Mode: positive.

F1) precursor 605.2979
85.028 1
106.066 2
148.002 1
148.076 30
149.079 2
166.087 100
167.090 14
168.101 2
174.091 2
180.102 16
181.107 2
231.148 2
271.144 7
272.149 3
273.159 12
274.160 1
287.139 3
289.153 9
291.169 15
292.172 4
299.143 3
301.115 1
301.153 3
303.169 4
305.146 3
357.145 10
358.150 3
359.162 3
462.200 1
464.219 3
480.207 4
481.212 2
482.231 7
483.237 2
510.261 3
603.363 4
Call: Ion C33H41N4O7+, likely [M+H]+ of C33H40N4O7; structure open. (p = 0.82). Observed at 4.8 min.
Peak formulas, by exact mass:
  482.231 = C26H32N3O6+
  357.145 = C19H21N2O5+
  180.102 = C10H14NO2+
  166.087 = C9H12NO2+
  148.076 = C9H10NO+

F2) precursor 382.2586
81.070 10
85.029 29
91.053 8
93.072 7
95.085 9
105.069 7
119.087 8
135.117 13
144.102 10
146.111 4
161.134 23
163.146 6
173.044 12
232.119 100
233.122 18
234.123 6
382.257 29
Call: Composition C21H36NO5+; not identified further. This scan alone may not settle the call. (p = 0.97). Observed at 4.9 min.
Peak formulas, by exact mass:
  382.257 = C21H36NO5+ (precursor)
  232.119 = C10H18NO5+
  161.134 = C12H17+
  144.102 = C7H14NO2+
  135.117 = C10H15+
  105.069 = C8H9+
  95.085 = C7H11+
  85.029 = C4H5O2+
  81.070 = C6H9+

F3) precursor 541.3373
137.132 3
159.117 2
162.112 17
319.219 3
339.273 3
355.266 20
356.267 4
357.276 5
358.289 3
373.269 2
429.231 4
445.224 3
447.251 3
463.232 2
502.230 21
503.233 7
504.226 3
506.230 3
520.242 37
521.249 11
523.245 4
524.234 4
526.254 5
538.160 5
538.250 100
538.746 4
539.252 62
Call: Composition C29H49O9+; not identified further. This scan alone may not settle the call. Much of the strong signal is not assigned to this ion. Observed at 5.0 min.

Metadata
Organism or sample type: Acinonyx jubatus
Mass spectrometer: maXis
Method: C18 positive ESI maXis
Treatment: original diet (Special Beef)
Material: feces
Health: unhealthy
Data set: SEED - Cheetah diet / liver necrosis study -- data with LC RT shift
